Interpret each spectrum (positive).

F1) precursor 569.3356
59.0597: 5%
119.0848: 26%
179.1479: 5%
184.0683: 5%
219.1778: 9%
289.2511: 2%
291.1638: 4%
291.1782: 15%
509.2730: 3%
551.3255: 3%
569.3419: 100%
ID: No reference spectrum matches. Formula: undetermined. Neutral losses: H2O to 551.3255. Small ions: 119.0848 C9H11+, 59.0597 C2H7N2+. RT = 222 s

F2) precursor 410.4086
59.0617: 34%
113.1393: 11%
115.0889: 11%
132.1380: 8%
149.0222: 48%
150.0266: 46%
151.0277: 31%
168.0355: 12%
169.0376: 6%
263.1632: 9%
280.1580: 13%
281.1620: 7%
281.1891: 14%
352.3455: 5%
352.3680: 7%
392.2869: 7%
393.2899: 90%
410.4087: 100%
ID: Best ion formula, uncertain: C25H52N3O+. This scan alone may not settle the call. Some main peaks are unassigned, so the spectrum may be mixed. RT = 319 s

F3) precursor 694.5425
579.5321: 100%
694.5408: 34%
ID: Best ion formula, uncertain: C37H77NO8P+. This scan alone may not settle the call. RT = 328 s

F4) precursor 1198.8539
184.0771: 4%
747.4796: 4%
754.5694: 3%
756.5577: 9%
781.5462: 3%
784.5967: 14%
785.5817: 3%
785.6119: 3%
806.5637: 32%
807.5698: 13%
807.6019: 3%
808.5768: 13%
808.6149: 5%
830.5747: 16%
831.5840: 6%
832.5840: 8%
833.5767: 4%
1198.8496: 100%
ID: Best ion formula, uncertain: C63H112N11O11+. Confidence 0.63. RT = 392 s

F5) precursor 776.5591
184.0735: 1% C5H15NO4P+
307.2967: 1%
385.2749: 33% C25H37O3+
392.2939: 16%
508.2799: 3% C27H43NO6P+
635.5387: 11% C43H71O3+
758.5527: 1% C45H77NO6P+ (loss of H2O)
776.5627: 100% C45H79NO7P+ (precursor)
ID: Tentatively the lipid PE O-40:7 (C45H78NO7P, [M+H]+). Confidence 0.51. RT = 436 s

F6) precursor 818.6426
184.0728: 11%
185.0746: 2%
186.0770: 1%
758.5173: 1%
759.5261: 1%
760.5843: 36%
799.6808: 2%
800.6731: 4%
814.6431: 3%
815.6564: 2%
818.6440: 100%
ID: Best ion formula, uncertain: C47H90NNaO6P+. Another ion of the same compound would help confirm this. RT = 449 s

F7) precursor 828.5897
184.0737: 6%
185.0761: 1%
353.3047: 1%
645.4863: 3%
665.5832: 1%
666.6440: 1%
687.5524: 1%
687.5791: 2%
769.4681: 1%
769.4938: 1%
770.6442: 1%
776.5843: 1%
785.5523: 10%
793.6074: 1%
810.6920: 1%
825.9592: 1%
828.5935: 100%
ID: Best ion formula, uncertain: C47H84NNaO7P+. Another ion of the same compound would help confirm this. RT = 472 s

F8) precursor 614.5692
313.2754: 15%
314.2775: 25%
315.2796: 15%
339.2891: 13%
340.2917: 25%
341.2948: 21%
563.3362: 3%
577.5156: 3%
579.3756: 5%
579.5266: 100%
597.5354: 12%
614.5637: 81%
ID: Best ion formula, uncertain: C37H74NO5+. The selected precursor is its M+2 isotope peak. RT = 483 s

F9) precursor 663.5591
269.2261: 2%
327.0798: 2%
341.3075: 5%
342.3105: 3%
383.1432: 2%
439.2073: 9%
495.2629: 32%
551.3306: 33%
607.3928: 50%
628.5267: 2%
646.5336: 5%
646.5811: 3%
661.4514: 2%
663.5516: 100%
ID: Best ion formula, uncertain: C41H75O6+. Another ion of the same compound would help confirm this. RT = 489 s

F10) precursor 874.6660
184.0708: 1%
669.6201: 1% C45H81O3+
691.5997: 3%
787.6040: 1% C48H84O6P+ (loss of C2H10NNaO)
787.6379: 1%
814.5248: 1%
815.5934: 15% C47H85NaO7P+ (loss of C3H9N)
815.6975: 1%
816.7059: 13%
874.6718: 100% C50H94NNaO7P+ (precursor)
ID: Tentatively the lipid PC O-42:4 (C50H94NO7P, [M+Na]+). Confidence 0.65. RT = 497 s

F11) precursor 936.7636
573.4772: 4%
573.5018: 4% C41H65O+
574.4784: 6%
657.5547: 3%
658.5069: 3%
658.6114: 100% C43H80NO3+
658.6575: 4%
754.8154: 3%
876.4209: 3%
876.5981: 6%
876.6262: 13%
876.7803: 6%
901.7084: 7%
901.7427: 6%
ID: Best ion formula, uncertain: C59H102NO7+. This scan alone may not settle the call. Confidence 0.72. RT = 530 s

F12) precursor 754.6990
88.1120: 100%
89.1173: 6%
369.3519: 10% C27H45+
414.2534: 9%
571.4772: 12%
579.5401: 9%
613.5480: 29%
650.7952: 8%
672.6438: 6%
694.9119: 8%
696.6317: 18%
696.6571: 16%
696.6884: 6% C44H90NO4+ (loss of C2H2O2)
713.3875: 8%
718.6990: 14%
719.6576: 14% C46H87O5+ (loss of H2O + NH3)
737.5472: 7%
752.2932: 6%
ID: Ion formula C46H92NO6+; adduct and structure open. Class: Glycerolipids. This scan alone may not settle the call. Confidence 0.95. RT = 553 s

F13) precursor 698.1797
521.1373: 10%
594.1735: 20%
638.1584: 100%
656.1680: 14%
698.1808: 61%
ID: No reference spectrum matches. Formula: undetermined. Neutral losses: C2H2O to 656.1680, C2H4O2 to 638.1584. RT = 594 s

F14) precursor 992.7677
337.2733: 1% C21H37O3+
645.4715: 1%
645.5034: 1% C47H65O+
647.5057: 10%
649.5182: 2% C43H69O4+
671.5150: 2% C49H67O+
695.5051: 1% C47H67O4+
911.5174: 1%
923.6860: 1%
924.7145: 3% C61H96O6+•
975.7189: 1%
975.7609: 2% C65H101NO5+•
975.8015: 1%
992.7687: 100% C65H102NO6+ (precursor)
ID: Best ion formula, uncertain: C65H102NO6+. Confidence 0.73. RT = 596 s

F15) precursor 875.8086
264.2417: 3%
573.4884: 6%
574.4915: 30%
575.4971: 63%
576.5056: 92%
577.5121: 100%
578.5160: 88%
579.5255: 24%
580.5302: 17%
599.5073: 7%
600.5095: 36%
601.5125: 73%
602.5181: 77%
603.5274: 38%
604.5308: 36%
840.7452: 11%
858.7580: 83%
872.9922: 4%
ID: Best ion formula, uncertain: C56H107O6+. Another ion of the same compound would help confirm this. RT = 616 s

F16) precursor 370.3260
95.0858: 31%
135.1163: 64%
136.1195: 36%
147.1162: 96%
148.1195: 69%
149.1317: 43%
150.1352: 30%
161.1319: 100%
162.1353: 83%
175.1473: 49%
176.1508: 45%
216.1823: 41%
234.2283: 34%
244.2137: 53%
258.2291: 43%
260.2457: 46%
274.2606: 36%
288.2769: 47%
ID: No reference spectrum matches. Formula: undetermined. Small ions: 161.1319 C12H17+, 149.1317 C11H17+, 147.1162 C11H15+, 135.1163 C10H15+, 95.0858 C7H11+. RT = 644 s

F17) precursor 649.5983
81.0705: 2% C6H9+
203.1850: 1%
229.1938: 1% C17H25+
243.2110: 1% C18H27+
273.2635: 1%
279.2381: 1%
301.2873: 1% C22H37+
319.2640: 1% C21H35O2+
333.2784: 1% C22H37O2+
347.2971: 2%
361.3109: 11% C24H41O2+
369.3504: 19% C27H45+
373.3099: 8% C25H41O2+
387.3213: 2%
401.3362: 1%
415.3535: 1%
441.3889: 1%
649.5938: 100% C45H77O2+ (precursor)
ID: Tentatively the lipid CE 18:2 (C45H76O2, [M+H]+). Confidence 0.55. RT = 647 s

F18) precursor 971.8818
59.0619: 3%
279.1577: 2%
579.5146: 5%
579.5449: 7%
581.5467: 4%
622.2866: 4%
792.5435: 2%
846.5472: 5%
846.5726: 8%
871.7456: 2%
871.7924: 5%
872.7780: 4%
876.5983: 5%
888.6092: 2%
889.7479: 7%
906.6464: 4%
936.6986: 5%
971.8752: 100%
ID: Best ion formula, uncertain: C61H115N2O6+. Another ion of the same compound would help confirm this. RT = 656 s

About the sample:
Sample origin: Mus musculus
Study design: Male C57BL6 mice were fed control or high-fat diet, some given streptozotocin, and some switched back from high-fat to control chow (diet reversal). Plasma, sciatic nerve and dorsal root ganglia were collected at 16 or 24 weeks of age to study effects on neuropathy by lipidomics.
Treatment: control diet
Time: 24 weeks of age
Material: plasma
Strain: C57BL/6
Title: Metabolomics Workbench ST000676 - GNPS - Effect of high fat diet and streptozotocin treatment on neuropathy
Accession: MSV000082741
